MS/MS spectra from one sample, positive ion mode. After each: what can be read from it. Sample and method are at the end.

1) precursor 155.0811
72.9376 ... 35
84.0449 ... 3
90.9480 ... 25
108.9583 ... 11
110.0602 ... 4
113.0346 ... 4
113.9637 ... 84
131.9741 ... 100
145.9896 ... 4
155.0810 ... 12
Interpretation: Likely inorganic or metal-containing ion. The spectrum may be mixed. tR 6.4 min. Energy setting: 30.

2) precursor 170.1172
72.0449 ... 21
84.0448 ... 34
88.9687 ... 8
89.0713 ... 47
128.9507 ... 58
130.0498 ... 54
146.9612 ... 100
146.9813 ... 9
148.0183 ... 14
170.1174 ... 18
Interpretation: Tentative composition C9H16NO2+. The call may need more than this one scan. Much of the strong signal is not assigned to this ion. The spectrum may be mixed. tR 6.3 min. Energy setting: 30.

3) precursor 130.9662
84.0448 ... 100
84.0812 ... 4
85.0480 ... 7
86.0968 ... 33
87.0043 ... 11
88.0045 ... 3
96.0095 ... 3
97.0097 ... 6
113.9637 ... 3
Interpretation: No formula scored well. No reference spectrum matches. The spectrum may be mixed. tR 6.4 min. Energy setting: 30.

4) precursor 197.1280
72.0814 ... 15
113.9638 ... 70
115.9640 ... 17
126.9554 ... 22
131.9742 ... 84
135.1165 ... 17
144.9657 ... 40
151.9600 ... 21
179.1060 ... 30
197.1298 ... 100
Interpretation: Likely formula C10H13NO2 ([M+NH4]+, ion C10H17N2O2+). Much of the strong signal is not assigned to this ion. tR 6.6 min. Energy setting: 30.

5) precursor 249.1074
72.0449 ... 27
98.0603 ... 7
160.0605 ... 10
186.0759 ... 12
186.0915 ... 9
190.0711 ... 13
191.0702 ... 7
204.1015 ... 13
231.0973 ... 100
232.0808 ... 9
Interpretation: Likely formula C9H16N2O6 ([M+H]+, ion C9H17N2O6+). tR 6.1 min. Energy setting: 30.
Annotated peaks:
72.0449 C3H6NO+
98.0603 C5H8NO+
160.0605 C6H10NO4+
186.0759 C8H12NO4+
190.0711 C7H12NO5+
231.0973 C9H15N2O5+

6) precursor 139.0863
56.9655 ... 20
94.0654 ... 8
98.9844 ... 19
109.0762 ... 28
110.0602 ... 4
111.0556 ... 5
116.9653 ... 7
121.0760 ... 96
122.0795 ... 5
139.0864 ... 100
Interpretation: Likely formula C7H10N2O ([M+H]+, ion C7H11N2O+). tR 6.3 min. Energy setting: 30.
Annotated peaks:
94.0654 C6H8N+
109.0762 C6H9N2+
110.0602 C6H8NO+
111.0556 C5H7N2O+
121.0760 C7H9N2+
139.0864 precursor
Structure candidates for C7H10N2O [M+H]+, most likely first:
2-(3-methylpyrazin-2-yl)ethanol, Cc1nccnc1CCO 29%
2-(6-methylpyrazin-2-yl)ethanol, Cc1cncc(CCO)n1 21%
2-(5-methylpyrazin-2-yl)ethanol, Cc1cnc(CCO)cn1 5%
3-(2-methyl-1H-imidazol-5-yl)prop-2-en-1-ol, Cc1ncc(C=CCO)[nH]1 3%
not listed 42%

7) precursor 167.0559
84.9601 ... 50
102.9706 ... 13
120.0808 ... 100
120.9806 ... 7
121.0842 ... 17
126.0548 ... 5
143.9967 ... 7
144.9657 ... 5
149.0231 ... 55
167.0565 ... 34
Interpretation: Tentative composition C6H7N4O2+. The call may need more than this one scan. Much of the strong signal is not assigned to this ion. The spectrum may be mixed. tR 6.6 min. Energy setting: 30.

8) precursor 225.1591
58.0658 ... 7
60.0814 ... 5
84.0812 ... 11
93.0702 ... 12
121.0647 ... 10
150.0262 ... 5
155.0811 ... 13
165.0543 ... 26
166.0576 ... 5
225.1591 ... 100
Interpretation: Tentative composition C12H21N2O2+. tR 6.1 min. Energy setting: 30.
Annotated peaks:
58.0658 C3H8N+
60.0814 C3H10N+
84.0812 C5H10N+
93.0702 C7H9+
121.0647 C8H9O+
155.0811 C7H11N2O2+
225.1591 precursor

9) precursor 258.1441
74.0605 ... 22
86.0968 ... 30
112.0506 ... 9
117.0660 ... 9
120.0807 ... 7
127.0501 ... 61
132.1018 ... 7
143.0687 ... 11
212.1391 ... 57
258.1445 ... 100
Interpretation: Likely formula C11H19N3O4 ([M+H]+, ion C11H20N3O4+). tR 6.6 min. Energy setting: 30.
Annotated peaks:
74.0605 C3H8NO+
86.0968 C5H12N+
112.0506 C4H6N3O+
117.0660 C4H9N2O2+
120.0807 C8H10N+
127.0501 C5H7N2O2+
132.1018 C6H14NO2+
212.1391 C10H18N3O2+
258.1445 precursor

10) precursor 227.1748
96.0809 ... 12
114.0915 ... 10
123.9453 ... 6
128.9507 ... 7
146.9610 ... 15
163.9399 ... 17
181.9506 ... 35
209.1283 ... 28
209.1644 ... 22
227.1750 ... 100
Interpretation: Tentative composition C12H23N2O2+. tR 6.7 min. Energy setting: 30.

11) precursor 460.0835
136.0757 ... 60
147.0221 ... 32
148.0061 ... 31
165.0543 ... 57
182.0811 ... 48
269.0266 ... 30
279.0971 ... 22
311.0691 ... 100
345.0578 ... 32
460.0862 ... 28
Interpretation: Formula candidates: C17H22N3O8S2+, score 0.76. Top candidate: [M+H]+ of C17H21N3O8S2. Assuming C17H22N3O8S2+: fragments: 345.0578 C13H17N2O5S2+, 311.0691 C13H15N2O5S+, 279.0971 C13H15N2O5+, 182.0811 C9H12NO3+, 165.0543 C9H9O3+, 148.0061 C4H6NO3S+, 147.0221 C4H7N2O2S+, 136.0757 C8H10NO+. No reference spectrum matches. tR 6.4 min. Energy setting: 30.

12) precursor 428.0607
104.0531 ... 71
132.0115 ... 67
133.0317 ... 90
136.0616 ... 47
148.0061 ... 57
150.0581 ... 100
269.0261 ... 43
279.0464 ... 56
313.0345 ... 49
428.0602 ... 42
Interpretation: No formula scored well. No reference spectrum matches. tR 6.5 min. Energy setting: 30.

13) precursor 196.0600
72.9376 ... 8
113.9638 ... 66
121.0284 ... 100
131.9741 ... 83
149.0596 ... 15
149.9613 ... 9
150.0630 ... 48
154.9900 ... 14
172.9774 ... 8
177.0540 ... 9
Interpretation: Composition C9H10NO4+; not identified further. Much of the strong signal is not assigned to this ion. The spectrum may be mixed. tR 6.4 min. Energy setting: 30.

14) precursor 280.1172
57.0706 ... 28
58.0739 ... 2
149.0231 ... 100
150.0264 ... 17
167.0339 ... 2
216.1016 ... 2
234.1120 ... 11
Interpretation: Likely formula C14H17NO5 ([M+H]+, ion C14H18NO5+). The spectrum may be mixed. tR 6.6 min. Energy setting: 30.
Annotated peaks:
57.0706 C4H9+
149.0231 C8H5O3+
234.1120 C13H16NO3+

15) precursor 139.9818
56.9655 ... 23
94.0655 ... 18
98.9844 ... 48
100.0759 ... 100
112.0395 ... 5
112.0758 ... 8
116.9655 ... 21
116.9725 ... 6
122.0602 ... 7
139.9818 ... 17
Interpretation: No formula scored well. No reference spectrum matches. The spectrum may be mixed. tR 6.2 min. Energy setting: 30.

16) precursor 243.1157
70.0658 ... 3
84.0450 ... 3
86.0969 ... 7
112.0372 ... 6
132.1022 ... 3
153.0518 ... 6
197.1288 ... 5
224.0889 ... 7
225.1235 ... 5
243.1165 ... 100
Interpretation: Small ions: 132.1022 C6H14NO2+, 86.0969 C5H12N+, 84.0450 C4H6NO+, 70.0658 C4H8N+. Commonly read as 86.0969 (leucine or isoleucine immonium), 84.0450 (glutamate or glutamine fragment), 70.0658 (proline immonium), though other structures fit. No formula scored well. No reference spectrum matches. tR 6.0 min. Energy setting: 30.

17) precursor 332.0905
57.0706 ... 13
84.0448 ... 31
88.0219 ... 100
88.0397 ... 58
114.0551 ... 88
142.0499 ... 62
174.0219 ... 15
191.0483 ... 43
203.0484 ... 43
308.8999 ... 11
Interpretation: Likely formula C12H17N3O6S ([M+H]+, ion C12H18N3O6S+). tR 6.2 min. Energy setting: 30.
Annotated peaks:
57.0706 C4H9+
84.0448 C4H6NO+
88.0219 C3H6NS+
88.0397 C3H6NO2+
114.0551 C5H8NO2+
142.0499 C6H8NO3+
174.0219 C6H8NO3S+
191.0483 C6H11N2O3S+
203.0484 C7H11N2O3S+

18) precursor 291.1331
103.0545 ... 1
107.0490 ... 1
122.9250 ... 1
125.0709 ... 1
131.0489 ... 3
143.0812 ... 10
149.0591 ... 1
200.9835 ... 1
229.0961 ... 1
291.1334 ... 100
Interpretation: Small ions: 143.0812 C6H11N2O2+, 125.0709 C6H9N2O+, 107.0490 C7H7O+, 103.0545 C8H7+. No formula scored well. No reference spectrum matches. tR 6.7 min. Energy setting: 30.

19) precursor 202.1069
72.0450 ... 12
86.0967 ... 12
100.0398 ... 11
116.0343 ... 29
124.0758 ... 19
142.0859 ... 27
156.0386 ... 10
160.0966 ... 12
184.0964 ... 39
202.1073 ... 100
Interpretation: Tentatively pantothenic acid, CC(C)(CO)C(O)C(=O)NCCC(=O)O (C9H17NO5, [M+H-H2O]+). tR 6.1 min. Energy setting: 30.
Annotated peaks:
72.0450 C3H6NO+
86.0967 C5H12N+
100.0398 C4H6NO2+
116.0343 C4H6NO3+
124.0758 C7H10NO+
142.0859 C7H12NO2+
160.0966 C7H14NO3+
184.0964 C9H14NO3+
202.1073 precursor
Structure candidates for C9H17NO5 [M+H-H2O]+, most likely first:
pantothenic acid, CC(C)(CO)C(O)C(=O)NCCC(=O)O 68%
not listed 32%

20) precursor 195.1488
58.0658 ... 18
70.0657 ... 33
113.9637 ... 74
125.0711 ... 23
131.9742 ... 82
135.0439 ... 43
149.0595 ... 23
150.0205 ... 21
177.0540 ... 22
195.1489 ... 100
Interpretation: Tentative composition C11H19N2O+. The call may need more than this one scan. The spectrum may be mixed. tR 6.5 min. Energy setting: 30.

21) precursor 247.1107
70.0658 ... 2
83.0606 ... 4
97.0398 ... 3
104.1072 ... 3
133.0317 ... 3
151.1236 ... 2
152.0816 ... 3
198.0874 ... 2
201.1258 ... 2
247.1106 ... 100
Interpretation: Likely formula C10H18N2O3S ([M+H]+, ion C10H19N2O3S+). The call may need more than this one scan. tR 6.1 min. Energy setting: 30.
Annotated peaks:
70.0658 C4H8N+
83.0606 C4H7N2+
97.0398 C4H5N2O+
104.1072 C5H14NO+
133.0317 C5H9O2S+
151.1236 C9H15N2+
247.1106 precursor
Structure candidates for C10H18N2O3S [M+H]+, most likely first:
Methionylproline, CSCCC(N)C(=O)N1CCCC1C(=O)O 51%
Prolyl-Methionine, CSCCC(NC(=O)C1CCCN1)C(=O)O 3%
not listed 46%

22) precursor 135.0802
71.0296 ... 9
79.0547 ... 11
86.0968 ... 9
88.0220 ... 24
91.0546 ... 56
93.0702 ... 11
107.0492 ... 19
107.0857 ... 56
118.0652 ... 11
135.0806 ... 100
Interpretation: Precursor loses CO to 107.0857, C2H4 to 107.0492, C2H2O to 93.0702. Small ions: 107.0857 C8H11+, 107.0492 C7H7O+, 93.0702 C7H9+, 91.0546 C7H7+, 86.0968 C5H12N+, 79.0547 C6H7+. Commonly read as 91.0546 (benzyl or tropylium), 86.0968 (leucine or isoleucine immonium), though other structures fit. No formula scored well. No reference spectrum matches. tR 6.5 min. Energy setting: 30.

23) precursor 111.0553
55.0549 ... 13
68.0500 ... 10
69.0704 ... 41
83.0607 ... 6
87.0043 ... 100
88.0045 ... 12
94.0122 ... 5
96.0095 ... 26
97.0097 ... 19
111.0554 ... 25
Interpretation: Tentative composition C5H7N2O+. The call may need more than this one scan. Much of the strong signal is not assigned to this ion. The spectrum may be mixed. tR 6.6 min. Energy setting: 30.

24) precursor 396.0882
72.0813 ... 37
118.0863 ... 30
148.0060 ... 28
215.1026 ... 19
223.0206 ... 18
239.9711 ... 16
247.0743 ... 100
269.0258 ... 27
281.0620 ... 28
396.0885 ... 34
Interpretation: Small ions: 118.0863 C5H12NO2+, 72.0813 C4H10N+. No formula scored well. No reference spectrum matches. tR 6.4 min. Energy setting: 30.

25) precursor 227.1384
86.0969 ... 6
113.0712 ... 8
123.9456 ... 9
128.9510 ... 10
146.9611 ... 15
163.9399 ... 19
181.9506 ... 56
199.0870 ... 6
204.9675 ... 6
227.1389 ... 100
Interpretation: Tentative composition C11H19N2O3+. Another ion of the same compound would help confirm this. tR 6.3 min. Energy setting: 30.

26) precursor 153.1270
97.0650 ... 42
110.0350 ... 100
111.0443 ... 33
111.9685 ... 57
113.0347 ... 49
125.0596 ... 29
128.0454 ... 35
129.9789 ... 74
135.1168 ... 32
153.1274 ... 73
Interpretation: Composition C10H17O+; not identified further. The spectrum may be mixed. tR 6.2 min. Energy setting: 30.

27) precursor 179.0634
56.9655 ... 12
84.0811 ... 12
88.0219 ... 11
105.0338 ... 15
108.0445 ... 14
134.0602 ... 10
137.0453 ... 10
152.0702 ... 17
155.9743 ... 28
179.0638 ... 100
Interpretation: No formula scored well. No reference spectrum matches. The spectrum may be mixed. tR 6.6 min. Energy setting: 30.

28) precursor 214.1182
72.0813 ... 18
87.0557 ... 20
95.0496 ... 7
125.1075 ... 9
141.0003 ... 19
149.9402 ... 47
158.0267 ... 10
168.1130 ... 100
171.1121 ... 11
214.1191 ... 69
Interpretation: Tentative composition C9H16N3O3+. tR 6.1 min. Energy setting: 30.
Annotated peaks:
72.0813 C4H10N+
87.0557 C3H7N2O+
95.0496 C6H7O+
125.1075 C7H13N2+
168.1130 C8H14N3O+
214.1191 precursor

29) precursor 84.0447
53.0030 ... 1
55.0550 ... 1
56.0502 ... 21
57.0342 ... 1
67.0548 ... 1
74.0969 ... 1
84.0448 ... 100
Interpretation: Likely formula C4H5NO ([M+H]+, ion C4H6NO+). tR 6.3 min. Energy setting: 30.
Annotated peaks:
56.0502 C3H6N+
84.0448 precursor

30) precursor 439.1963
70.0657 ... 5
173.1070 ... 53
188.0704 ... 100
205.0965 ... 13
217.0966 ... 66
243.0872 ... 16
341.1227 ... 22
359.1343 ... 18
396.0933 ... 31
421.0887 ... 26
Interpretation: Tentative composition C23H27N4O5+. tR 6.7 min. Energy setting: 30.
Annotated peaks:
70.0657 C4H8N+
173.1070 C11H13N2+
188.0704 C11H10NO2+
217.0966 C12H13N2O2+
243.0872 C12H11N4O2+
359.1343 C17H19N4O5+

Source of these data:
Organism: Mus musculus
Acquired on: Thermo Q Exactive Orbitrap
Study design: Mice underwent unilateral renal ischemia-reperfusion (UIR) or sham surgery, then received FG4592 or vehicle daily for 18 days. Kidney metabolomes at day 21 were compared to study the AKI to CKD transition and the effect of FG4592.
Sample: time: day 21 after surgery; method: positive mode; treatment: unilateral ischemia-reperfusion (UIR); material: kidney; strain: C57BL/6
Study: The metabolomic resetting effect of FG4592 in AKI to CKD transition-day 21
